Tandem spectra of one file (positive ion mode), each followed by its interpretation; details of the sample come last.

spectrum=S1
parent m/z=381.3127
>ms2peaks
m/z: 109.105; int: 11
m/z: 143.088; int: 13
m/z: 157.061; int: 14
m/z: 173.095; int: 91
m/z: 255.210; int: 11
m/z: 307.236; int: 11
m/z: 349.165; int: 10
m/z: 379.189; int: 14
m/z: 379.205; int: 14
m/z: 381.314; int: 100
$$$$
Tentative formulas, best first: C22H41N2O3+ (33% of fragment height). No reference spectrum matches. Elutes at 9.0 min.

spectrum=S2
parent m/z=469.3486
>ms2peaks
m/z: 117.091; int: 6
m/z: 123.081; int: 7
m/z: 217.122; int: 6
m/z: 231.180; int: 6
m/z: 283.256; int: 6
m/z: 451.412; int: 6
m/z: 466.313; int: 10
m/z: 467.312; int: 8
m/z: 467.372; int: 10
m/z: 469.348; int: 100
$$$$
Low-mass fragments fit 123.081 C8H11O+. No confident formula. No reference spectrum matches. Elutes at 8.3 min.

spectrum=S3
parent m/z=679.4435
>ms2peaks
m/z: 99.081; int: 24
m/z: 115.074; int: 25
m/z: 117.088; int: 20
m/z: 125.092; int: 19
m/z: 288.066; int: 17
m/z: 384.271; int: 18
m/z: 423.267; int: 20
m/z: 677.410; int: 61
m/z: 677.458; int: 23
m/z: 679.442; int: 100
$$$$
Low-mass fragments fit 99.081 C6H11O+. No confident formula. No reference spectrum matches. Elutes at 8.7 min.

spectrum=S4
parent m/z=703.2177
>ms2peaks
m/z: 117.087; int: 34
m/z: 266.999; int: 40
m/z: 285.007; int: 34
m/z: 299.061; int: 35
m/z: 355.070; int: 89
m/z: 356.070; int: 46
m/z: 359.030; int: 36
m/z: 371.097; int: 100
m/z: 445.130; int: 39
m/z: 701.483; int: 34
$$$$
No confident formula. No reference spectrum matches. Elutes at 8.7 min.

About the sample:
Organism: Homo sapiens
Mass spectrometer: maXis
Preparation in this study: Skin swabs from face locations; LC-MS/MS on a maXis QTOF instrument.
Sample metadata: material: facial skin swab; time: end of washout, week 4; treatment: no cleanser (washout, water only)
Study: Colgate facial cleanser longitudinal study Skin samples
